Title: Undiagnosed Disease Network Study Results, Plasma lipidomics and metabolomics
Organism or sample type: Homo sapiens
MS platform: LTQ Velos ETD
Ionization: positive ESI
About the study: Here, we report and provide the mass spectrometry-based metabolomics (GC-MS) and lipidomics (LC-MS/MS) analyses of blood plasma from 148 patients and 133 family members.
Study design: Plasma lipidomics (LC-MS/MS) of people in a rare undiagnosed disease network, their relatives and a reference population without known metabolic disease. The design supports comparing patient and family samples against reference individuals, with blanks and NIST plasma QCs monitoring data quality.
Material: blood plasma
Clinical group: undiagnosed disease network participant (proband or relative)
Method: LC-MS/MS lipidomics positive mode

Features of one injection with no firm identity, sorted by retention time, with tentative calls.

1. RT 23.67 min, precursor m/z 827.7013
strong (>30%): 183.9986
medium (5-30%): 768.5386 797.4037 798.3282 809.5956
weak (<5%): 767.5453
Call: Best ion formula, uncertain: C48H96N2O6P+. A better scan would help confirm this.

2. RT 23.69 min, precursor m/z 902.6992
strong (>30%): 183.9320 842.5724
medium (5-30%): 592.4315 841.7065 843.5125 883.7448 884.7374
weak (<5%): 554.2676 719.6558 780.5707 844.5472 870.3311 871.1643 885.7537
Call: Best ion formula, uncertain: C54H97NO7P+. A better scan would help confirm this. Some main peaks are unassigned, so the spectrum may be mixed.

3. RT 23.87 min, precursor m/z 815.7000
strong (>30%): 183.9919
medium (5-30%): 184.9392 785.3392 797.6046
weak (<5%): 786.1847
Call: Probably SM 42:1;O2, C47H95N2O6P, as [M+H]+. Confidence 0.72.
Peaks: 183.9919: C7H5O4P+•

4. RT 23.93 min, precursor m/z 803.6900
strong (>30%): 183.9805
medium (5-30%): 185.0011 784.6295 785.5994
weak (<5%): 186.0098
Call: Best ion formula, uncertain: C46H94N2O6P+. What was isolated is the M+2 isotope of that ion.

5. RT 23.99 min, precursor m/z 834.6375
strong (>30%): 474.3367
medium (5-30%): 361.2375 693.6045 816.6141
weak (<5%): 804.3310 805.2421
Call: Composition C49H89NO7P+; not identified further. A better scan would help confirm this.

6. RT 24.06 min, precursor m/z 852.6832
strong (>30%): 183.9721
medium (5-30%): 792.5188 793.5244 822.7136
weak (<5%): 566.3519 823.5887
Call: Best ion formula, uncertain: C50H95NO7P+. A better scan would help confirm this. Some main peaks are unassigned, so the spectrum may be mixed.

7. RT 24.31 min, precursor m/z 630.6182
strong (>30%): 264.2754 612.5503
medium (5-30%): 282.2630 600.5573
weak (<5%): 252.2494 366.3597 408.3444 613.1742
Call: Best ion formula, uncertain: C42H80NO2+. Some main peaks are unassigned, so the spectrum may be mixed.

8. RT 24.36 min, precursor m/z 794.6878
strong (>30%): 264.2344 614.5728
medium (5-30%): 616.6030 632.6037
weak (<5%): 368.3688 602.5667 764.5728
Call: Likely formula C48H93NO8 ([M+H-H2O]+, ion C48H92NO7+). A better scan would help confirm this. Confidence 0.92.
Peaks: 616.6030: C41H78NO2+ (C7H14O5 lost) | 614.5728: C37H76NO5+ (C11H16O2 lost)

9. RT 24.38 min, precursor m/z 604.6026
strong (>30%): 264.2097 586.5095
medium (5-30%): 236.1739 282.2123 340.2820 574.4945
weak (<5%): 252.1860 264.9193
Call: Best ion formula, uncertain: C40H78NO2+. A better scan would help confirm this. Some main peaks are unassigned, so the spectrum may be mixed.

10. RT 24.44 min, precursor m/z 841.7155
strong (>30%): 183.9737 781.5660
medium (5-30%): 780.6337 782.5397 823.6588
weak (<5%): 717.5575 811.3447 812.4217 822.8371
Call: Best ion formula, uncertain: C49H98N2O6P+. A better scan would help confirm this.

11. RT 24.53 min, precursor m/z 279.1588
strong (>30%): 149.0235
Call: Likely formula C16H22O4 ([M+H]+, ion C16H23O4+). Confidence 0.88.
Candidates for C16H22O4 [M+H]+, with the chance of each: Dibutyl phthalate, CCCCOC(=O)c1ccccc1C(=O)OCCCC (27%) | Diisobutyl phthalate, CC(C)COC(=O)c1ccccc1C(=O)OCC(C)C (5%) | Octyl hydrogen phthalate, CCCCCCCCOC(=O)c1ccccc1C(=O)O (5%) | not listed (63%)
Peaks: 149.0235: C8H5O3+ (C8H18O lost)

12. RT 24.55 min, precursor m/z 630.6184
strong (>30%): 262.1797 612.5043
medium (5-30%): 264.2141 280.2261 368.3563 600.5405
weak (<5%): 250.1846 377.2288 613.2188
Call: Composition C42H80NO2+; not identified further. A better scan would help confirm this. Some main peaks are unassigned, so the spectrum may be mixed.

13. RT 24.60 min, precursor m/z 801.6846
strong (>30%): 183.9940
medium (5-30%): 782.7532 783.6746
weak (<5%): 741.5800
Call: Best ion formula, uncertain: C46H94N2O6P+. A better scan would help confirm this.

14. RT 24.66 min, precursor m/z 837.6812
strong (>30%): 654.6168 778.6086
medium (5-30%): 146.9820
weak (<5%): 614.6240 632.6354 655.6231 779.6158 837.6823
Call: Probably SM 42:1;O2, C47H95N2O6P, as [M+Na]+. Confidence 0.83.
Peaks: 837.6823: C47H95N2NaO6P+ (precursor) | 778.6086: C44H86NNaO6P+ (C3H9N lost) | 146.9820: C2H5NaO4P+

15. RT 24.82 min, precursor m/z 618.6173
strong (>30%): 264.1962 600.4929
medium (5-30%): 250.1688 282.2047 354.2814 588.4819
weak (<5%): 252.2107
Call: Composition C41H80NO2+; not identified further. A better scan would help confirm this. Some main peaks are unassigned, so the spectrum may be mixed.
